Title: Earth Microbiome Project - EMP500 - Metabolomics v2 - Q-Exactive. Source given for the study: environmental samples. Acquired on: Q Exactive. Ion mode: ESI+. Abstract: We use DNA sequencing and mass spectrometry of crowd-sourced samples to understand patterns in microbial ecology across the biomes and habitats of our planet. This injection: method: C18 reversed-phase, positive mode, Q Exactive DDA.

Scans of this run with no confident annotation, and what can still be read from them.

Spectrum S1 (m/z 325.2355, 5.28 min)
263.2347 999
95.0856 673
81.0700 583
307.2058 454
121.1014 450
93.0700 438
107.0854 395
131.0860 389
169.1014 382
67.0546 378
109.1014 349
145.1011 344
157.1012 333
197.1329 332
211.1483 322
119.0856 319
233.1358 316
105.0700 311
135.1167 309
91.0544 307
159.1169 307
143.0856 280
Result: Fragments with one fitting formula: 135.1167 C10H15+, 121.1014 C9H13+, 119.0856 C9H11+, 109.1014 C8H13+, 107.0854 C8H11+, 105.0700 C8H9+, 95.0856 C7H11+, 93.0700 C7H9+, 91.0544 C7H7+, 81.0700 C6H9+, 67.0546 C5H7+. Often a marker: 91.0544 (benzyl or tropylium); isomers are possible.

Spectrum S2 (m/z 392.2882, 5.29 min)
356.2668 999
144.0444 966 C9H6NO+
148.0757 791 C9H10NO+
328.2720 535 C19H35N3Na+
357.2788 450
243.1490 400
374.2757 400
310.2614 394
338.2558 332 C19H34N2O3+•
374.3095 284
245.1655 278
147.1167 235 C11H15+
161.1325 235 C12H17+
135.1173 221 C10H15+
159.1167 205 C12H15+
257.1648 205
107.0856 187 C8H11+
109.1013 177 C8H13+
81.0702 168 C6H9+
133.1013 164 C10H13+
244.1571 161
149.1325 158 C11H17+
Result: C20H39N3NaO3+; most likely C20H39N3O3 as [M+Na]+. No structure assigned. This ion alone may not settle the call.

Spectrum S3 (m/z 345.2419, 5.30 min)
345.2392 999 C22H33O3+ precursor
299.1390 534
198.0758 321
81.0700 286 C6H9+
327.2317 253 C22H31O2+
239.1176 250
131.0858 245 C10H11+
93.0698 221 C7H9+
95.0855 218 C7H11+
105.0700 209 C8H9+
67.0546 197 C5H7+
133.1011 195 C10H13+
145.1011 177 C11H13+
119.0855 177 C9H11+
117.0700 163 C9H9+
285.1249 161
109.1014 157 C8H13+
157.1009 152 C12H13+
121.1012 142 C9H13+
143.0857 139 C11H11+
171.1169 129 C13H15+
170.0808 128
Result: Tentative composition C22H33O3+.

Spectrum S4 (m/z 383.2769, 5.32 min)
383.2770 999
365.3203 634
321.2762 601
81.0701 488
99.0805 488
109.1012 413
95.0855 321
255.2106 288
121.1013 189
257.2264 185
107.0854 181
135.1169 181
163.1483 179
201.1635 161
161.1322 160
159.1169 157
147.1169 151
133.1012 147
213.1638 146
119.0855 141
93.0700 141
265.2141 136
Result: Fragments with one fitting formula: 163.1483 C12H19+, 161.1322 C12H17+, 159.1169 C12H15+, 147.1169 C11H15+, 135.1169 C10H15+, 133.1012 C10H13+, 121.1013 C9H13+, 119.0855 C9H11+, 109.1012 C8H13+, 107.0854 C8H11+, 99.0805 C6H11O+, 95.0855 C7H11+, 93.0700 C7H9+, 81.0701 C6H9+.

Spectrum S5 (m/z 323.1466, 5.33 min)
323.1465 999 C15H24NaO6+ precursor
251.1254 177 C12H20NaO4+
109.1014 41 C8H13+
295.0718 37
81.0702 34 C6H9+
95.0855 29 C7H11+
279.0761 26
145.1010 22 C11H13+
69.0702 21 C5H9+
107.0858 18 C8H11+
133.1010 17 C10H13+
97.1011 17 C7H13+
93.0699 17 C7H9+
121.1011 16 C9H13+
105.0698 16 C8H9+
305.2482 16
119.0852 15 C9H11+
67.0545 14 C5H7+
263.1798 13
79.0545 13 C6H7+
83.0856 13 C6H11+
109.0648 12 C7H9O+
Result: Tentative composition C15H24NaO6+.

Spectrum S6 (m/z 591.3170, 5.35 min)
200.0917 999 C9H14NO4+
148.0757 816 C9H10NO+
245.1648 243 C15H21N2O+
243.1491 209 C15H19N2O+
94.0651 185 C6H8N+
392.2331 175 C24H30N3O2+
257.1651 143 C16H21N2O+
244.1568 96
154.0860 91 C8H12NO2+
136.0758 52 C8H10NO+
331.1629 51
345.1435 44
120.0806 41 C8H10N+
Result: C33H43N4O6+; most likely C33H42N4O6 as [M+H]+. No structure assigned. Class: Tetrapyrroles and derivatives.

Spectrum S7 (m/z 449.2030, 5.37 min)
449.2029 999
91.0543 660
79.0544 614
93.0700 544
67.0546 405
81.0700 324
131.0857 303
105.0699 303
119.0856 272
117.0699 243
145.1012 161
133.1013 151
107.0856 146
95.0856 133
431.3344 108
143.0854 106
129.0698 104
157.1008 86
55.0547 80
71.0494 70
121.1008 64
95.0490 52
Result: Formula candidates: C20H33O11+, score 0.32; C32H30Cl+, score 0.11. Fragments with one fitting formula: 157.1008 C12H13+, 145.1012 C11H13+, 143.0854 C11H11+, 133.1013 C10H13+, 131.0857 C10H11+, 129.0698 C10H9+, 121.1008 C9H13+, 119.0856 C9H11+, 117.0699 C9H9+, 107.0856 C8H11+, 105.0699 C8H9+, 95.0856 C7H11+, 95.0490 C6H7O+, 93.0700 C7H9+, 91.0543 C7H7+, 81.0700 C6H9+, 79.0544 C6H7+, 71.0494 C4H7O+, 67.0546 C5H7+, 55.0547 C4H7+. Often a marker: 91.0543 (benzyl or tropylium); isomers are possible.

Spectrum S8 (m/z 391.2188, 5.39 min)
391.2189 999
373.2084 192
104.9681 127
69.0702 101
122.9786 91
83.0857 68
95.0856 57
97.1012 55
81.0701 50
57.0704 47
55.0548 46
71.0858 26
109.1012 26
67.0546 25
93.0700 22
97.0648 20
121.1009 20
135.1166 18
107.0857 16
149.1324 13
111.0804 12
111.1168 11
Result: Precursor loses H2O to 373.2084. Fragments with one fitting formula: 149.1324 C11H17+, 135.1166 C10H15+, 121.1009 C9H13+, 111.1168 C8H15+, 111.0804 C7H11O+, 109.1012 C8H13+, 107.0857 C8H11+, 97.1012 C7H13+, 97.0648 C6H9O+, 95.0856 C7H11+, 93.0700 C7H9+, 83.0857 C6H11+, 81.0701 C6H9+, 71.0858 C5H11+, 69.0702 C5H9+, 67.0546 C5H7+.

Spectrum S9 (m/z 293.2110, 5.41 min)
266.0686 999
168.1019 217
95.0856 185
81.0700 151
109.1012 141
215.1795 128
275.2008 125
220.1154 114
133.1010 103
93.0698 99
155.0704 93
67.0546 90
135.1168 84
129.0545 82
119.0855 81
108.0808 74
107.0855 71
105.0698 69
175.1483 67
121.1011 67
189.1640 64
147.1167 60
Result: Composition C18H29O3+; not identified further. Much of the strong signal is not assigned to this ion.

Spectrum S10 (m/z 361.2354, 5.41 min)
361.2354 999 C20H34NaO4+ precursor
343.2254 146 C20H32NaO3+
121.1012 114 C9H13+
343.2641 105
149.0961 91 C10H13O+
95.0856 80 C7H11+
107.0491 78 C7H7O+
81.0699 76 C6H9+
133.1013 71 C10H13+
107.0855 69 C8H11+
79.0544 68 C6H7+
93.0701 67 C7H9+
325.2529 66
105.0701 61 C8H9+
131.0855 59 C10H11+
109.1015 58 C8H13+
147.1170 57 C11H15+
91.0543 54 C7H7+
67.0544 50 C5H7+
159.1170 45 C12H15+
343.1882 43
145.1008 42 C11H13+
Result: Tentative composition C20H34NaO4+.

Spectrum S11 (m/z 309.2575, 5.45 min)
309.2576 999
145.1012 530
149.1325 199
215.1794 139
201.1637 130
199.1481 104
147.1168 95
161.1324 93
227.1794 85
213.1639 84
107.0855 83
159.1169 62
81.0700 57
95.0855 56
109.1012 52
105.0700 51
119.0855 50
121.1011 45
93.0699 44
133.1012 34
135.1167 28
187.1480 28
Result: Formula candidates: C23H33+, score 0.87. If C23H33+: main product ions: 227.1794 C17H23+, 215.1794 C16H23+, 213.1639 C16H21+, 201.1637 C15H21+, 199.1481 C15H19+, 187.1480 C14H19+, 161.1324 C12H17+, 159.1169 C12H15+, 149.1325 C11H17+, 147.1168 C11H15+, 145.1012 C11H13+, 135.1167 C10H15+, 133.1012 C10H13+, 121.1011 C9H13+, 119.0855 C9H11+, 109.1012 C8H13+, 107.0855 C8H11+, 105.0700 C8H9+, 95.0855 C7H11+, 93.0699 C7H9+, 81.0700 C6H9+.

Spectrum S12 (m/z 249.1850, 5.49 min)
249.1850 999 C16H25O2+ precursor
221.0711 406
193.1223 357 C12H17O2+
189.1637 323 C14H21+
133.1011 319 C10H13+
167.1067 301 C10H15O2+
107.0855 273 C8H11+
69.0702 255 C5H9+
121.1012 245 C9H13+
231.1744 205 C16H23O+
135.1168 196 C10H15+
119.0855 192 C9H11+
109.1012 166 C8H13+
179.1067 155 C11H15O2+
193.0761 153
93.0699 133 C7H9+
95.0855 133 C7H11+
147.1169 128 C11H15+
175.1117 104 C12H15O+
149.0962 101 C10H13O+
83.0856 93 C6H11+
81.0700 90 C6H9+
Result: Composition C16H25O2+; not identified further.

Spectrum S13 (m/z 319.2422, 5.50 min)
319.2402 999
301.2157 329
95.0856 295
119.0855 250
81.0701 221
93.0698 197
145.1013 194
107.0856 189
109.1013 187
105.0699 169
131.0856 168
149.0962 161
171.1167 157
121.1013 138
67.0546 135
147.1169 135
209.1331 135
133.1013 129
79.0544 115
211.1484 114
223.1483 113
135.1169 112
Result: Fragments with one fitting formula: 171.1167 C13H15+, 147.1169 C11H15+, 145.1013 C11H13+, 135.1169 C10H15+, 133.1013 C10H13+, 131.0856 C10H11+, 121.1013 C9H13+, 119.0855 C9H11+, 109.1013 C8H13+, 107.0856 C8H11+, 105.0699 C8H9+, 95.0856 C7H11+, 93.0698 C7H9+, 81.0701 C6H9+, 79.0544 C6H7+, 67.0546 C5H7+.

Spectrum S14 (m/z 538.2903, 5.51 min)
104.1070 999 C5H14NO+
479.2171 295 C23H37NaO7P+
86.0966 167 C5H12N+
146.9818 163 C2H5NaO4P+
Result: Tentatively the lipid LPC 18:4 (C26H46NO7P, [M+Na]+).

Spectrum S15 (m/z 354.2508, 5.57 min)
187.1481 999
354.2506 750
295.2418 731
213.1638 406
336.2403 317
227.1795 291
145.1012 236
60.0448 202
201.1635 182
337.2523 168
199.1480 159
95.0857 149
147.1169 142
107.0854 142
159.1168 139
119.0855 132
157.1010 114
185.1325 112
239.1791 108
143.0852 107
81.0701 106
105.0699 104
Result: Composition C24H33O2+; not identified further. What was isolated is the M+1 isotope of that ion.
